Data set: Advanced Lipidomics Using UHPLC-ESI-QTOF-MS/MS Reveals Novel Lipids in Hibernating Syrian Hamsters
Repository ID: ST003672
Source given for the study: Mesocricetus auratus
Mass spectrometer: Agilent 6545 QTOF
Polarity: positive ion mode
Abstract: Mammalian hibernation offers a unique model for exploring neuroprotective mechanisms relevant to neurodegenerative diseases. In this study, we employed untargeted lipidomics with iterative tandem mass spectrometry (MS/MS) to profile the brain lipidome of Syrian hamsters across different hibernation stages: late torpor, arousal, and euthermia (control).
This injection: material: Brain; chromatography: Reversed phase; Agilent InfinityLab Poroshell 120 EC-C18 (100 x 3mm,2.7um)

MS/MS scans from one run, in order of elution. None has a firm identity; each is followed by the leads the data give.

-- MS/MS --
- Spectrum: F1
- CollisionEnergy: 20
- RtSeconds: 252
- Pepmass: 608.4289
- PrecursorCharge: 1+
45.0324 9.99 <C2H5O+>;
59.0616 19.47;
89.0590 8.70;
175.1322 7.93 <C9H19O3+>;
184.0734 100.00;
185.0729 17.80;
278.2452 5.47 <C18H32NO+>;
309.2811 7.49 <C20H37O2+>;
358.9339 4.33;
467.3380 6.00;
591.3529 6.61;
591.4374 5.25;
608.4254 17.04 <C31H63NO8P+ precursor>
Likely the lipid PC 23:0 (C31H62NO8P, [M+H]+).

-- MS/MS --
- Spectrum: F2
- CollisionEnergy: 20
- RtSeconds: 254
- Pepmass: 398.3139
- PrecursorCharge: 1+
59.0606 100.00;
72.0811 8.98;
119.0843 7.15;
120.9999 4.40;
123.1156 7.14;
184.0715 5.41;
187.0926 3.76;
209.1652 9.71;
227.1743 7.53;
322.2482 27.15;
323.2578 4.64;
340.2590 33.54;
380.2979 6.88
Low-mass fragments fit 72.0811 C4H10N+, 59.0606 C2H7N2+. Candidate ion formulas, none certain: C20H40N5O3+ (91% of fragment height). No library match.

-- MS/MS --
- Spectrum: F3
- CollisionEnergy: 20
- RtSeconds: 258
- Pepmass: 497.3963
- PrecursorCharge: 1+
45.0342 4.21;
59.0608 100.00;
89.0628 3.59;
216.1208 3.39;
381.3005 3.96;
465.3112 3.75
Low-mass fragments fit 59.0608 C2H7N2+. Candidate ion formulas, none certain: C28H53N2O5+ (64% of fragment height). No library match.

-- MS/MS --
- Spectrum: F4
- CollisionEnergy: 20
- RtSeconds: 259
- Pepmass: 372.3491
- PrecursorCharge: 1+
59.0600 19.48;
60.0648 5.72;
69.0702 10.99 <C5H9+>;
70.0649 15.94 <C4H8N+>;
73.0285 8.22 <C3H5O2+>;
88.0761 100.00 <C4H10NO+>;
89.0766 9.99;
101.0583 22.53 <C5H9O2+>;
106.0873 43.02 <C4H12NO2+>;
111.0431 16.96 <C6H7O2+>;
129.0542 17.29 <C6H9O3+>;
129.0918 9.06 <C7H13O2+>;
147.0630 10.10;
191.1829 6.79;
231.9822 5.93;
308.2976 5.61 <C20H38NO+ (C2H8O2 lost)>;
311.2929 35.11 <C20H39O2+ (C2H7NO lost)>;
356.0695 5.57
Tentative composition C22H46NO3+.
Structure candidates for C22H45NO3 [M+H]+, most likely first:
- N,N-bis(2-hydroxyethyl)octadecanamide, CCCCCCCCCCCCCCCCCC(=O)N(CCO)CCO, p=13%
- 2-(2-hydroxyethylamino)ethyl octadecanoate, CCCCCCCCCCCCCCCCCC(=O)OCCNCCO, p=4%
- other, p=83%

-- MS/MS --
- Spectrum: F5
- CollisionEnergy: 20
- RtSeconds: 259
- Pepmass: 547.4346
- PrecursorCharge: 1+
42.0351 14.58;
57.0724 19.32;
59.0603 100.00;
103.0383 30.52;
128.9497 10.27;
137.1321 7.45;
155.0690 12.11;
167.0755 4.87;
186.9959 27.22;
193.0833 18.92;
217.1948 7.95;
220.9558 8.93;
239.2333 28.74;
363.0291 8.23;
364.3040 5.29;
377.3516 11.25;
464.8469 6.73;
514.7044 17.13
Low-mass fragments fit 103.0383 C4H7O3+, 59.0603 C2H7N2+, 42.0351 C2H4N+. No confident formula. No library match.

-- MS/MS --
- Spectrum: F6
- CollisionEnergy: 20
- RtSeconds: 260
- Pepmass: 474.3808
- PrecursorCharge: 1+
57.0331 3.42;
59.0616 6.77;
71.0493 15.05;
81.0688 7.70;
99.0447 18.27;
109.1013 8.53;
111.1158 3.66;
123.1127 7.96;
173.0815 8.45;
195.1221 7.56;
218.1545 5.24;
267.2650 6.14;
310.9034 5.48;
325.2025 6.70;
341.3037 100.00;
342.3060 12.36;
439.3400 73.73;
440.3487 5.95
Mass differences fit H2O + NH3 to 439.3400. Low-mass fragments fit 59.0616 C2H7N2+. Candidate ion formulas, none certain: C27H48N5O2+ (88% of fragment height). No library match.

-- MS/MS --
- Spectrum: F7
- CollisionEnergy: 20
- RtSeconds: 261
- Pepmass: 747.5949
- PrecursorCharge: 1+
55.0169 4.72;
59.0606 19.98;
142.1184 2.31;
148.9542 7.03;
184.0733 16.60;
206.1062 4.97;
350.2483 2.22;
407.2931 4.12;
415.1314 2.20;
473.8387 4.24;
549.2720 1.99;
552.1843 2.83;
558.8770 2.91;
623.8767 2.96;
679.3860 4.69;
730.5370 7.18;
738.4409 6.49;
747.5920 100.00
Low-mass fragments fit 59.0606 C2H7N2+, 55.0169 C3H3O+. No confident formula. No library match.

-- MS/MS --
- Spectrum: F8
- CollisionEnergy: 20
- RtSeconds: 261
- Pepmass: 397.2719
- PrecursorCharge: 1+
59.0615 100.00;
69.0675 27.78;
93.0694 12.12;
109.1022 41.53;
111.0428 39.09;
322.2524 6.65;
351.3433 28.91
Low-mass fragments fit 109.1022 C8H13+, 59.0615 C2H7N2+. No confident formula. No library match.

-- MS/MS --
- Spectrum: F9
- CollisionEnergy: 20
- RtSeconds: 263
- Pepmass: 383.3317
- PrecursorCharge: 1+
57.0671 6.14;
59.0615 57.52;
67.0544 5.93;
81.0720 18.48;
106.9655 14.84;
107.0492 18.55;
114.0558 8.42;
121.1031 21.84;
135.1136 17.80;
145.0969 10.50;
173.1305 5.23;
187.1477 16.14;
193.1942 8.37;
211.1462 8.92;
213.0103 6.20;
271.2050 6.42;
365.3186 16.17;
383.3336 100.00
Tentative composition C27H43O+. This spectrum alone may not be enough to confirm it.

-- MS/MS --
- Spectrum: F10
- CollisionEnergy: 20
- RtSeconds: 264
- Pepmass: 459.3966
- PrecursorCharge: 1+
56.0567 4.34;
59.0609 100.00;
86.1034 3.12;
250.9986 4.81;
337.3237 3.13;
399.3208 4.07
Low-mass fragments fit 59.0609 C2H7N2+. Candidate ion formulas, none certain: C29H51N2O2+ (66% of fragment height). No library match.

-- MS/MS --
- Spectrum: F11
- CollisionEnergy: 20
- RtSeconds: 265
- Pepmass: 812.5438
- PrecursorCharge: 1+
59.0609 68.41;
102.0911 18.70 <C5H12NO+>;
184.0720 100.00 <C5H15NO4P+>;
279.1155 22.42;
297.1633 20.00;
341.3045 42.94 <C21H41O3+>;
421.2303 16.76;
444.2815 30.81;
531.3641 37.52;
605.1003 17.79;
627.3812 25.20;
653.4615 22.52;
658.4471 23.46;
666.3656 55.03;
719.9390 30.98;
753.4612 32.18 <C41H70O10P+ (C3H9N lost)>;
794.5372 49.41 <C44H77NO9P+ (H2O lost)>;
812.5385 87.94 <C44H79NO10P+ precursor>
Tentative composition C44H79NO10P+.

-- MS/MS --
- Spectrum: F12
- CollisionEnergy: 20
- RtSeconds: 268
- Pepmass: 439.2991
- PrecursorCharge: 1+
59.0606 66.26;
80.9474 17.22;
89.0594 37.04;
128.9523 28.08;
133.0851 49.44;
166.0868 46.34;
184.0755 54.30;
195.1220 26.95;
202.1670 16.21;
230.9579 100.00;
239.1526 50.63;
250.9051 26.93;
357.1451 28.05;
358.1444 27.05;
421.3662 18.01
Low-mass fragments fit 89.0594 C4H9O2+, 59.0606 C2H7N2+. Often a marker: 89.0594 (polyethylene glycol unit); isomers are possible. No confident formula. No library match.

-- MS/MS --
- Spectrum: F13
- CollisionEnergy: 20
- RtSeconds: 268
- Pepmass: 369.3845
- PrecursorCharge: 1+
57.0698 9.36 <C4H9+>;
60.0808 19.43 <C3H10N+>;
64.9757 5.39;
82.0735 4.05;
124.1208 6.00;
148.9498 4.14;
150.9666 6.78;
206.9868 4.14;
245.2222 6.21;
324.3250 100.00 <C21H42NO+ (C2H7N lost)>;
369.3837 34.37 <C23H49N2O+ precursor>
Tentative composition C23H49N2O+. The spectrum may be mixed.
Structure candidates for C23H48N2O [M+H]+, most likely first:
- Stearamidopropyl dimethylamine, CCCCCCCCCCCCCCCCCC(=O)NCCCN(C)C, p=39%
- N-[3-(dimethylamino)propyl]-16-methylheptadecanamide, CC(C)CCCCCCCCCCCCCCC(=O)NCCCN(C)C, p=12%
- N-[1-(dimethylamino)propan-2-yl]octadecanamide, CCCCCCCCCCCCCCCCCC(=O)NC(C)CN(C)C, p=5%
- other, p=44%

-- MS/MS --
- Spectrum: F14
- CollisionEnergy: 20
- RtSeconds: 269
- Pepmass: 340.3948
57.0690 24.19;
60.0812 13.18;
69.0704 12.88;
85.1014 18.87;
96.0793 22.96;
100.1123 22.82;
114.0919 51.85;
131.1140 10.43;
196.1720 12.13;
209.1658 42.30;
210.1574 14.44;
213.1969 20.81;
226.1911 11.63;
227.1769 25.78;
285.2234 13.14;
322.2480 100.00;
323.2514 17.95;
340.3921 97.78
Low-mass fragments fit 100.1123 C6H14N+, 85.1014 C6H13+, 69.0704 C5H9+, 60.0812 C3H10N+, 57.0690 C4H9+. No confident formula. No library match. The spectrum may be mixed.

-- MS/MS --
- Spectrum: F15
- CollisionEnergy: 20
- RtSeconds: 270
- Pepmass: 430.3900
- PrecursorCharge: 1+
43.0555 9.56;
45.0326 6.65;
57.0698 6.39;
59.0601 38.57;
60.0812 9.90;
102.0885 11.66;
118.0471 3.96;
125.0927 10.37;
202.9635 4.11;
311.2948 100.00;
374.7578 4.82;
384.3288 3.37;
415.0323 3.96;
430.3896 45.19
Low-mass fragments fit 60.0812 C3H10N+, 59.0601 C2H7N2+, 57.0698 C4H9+, 45.0326 C2H5O+, 43.0555 C3H7+. No confident formula. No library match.
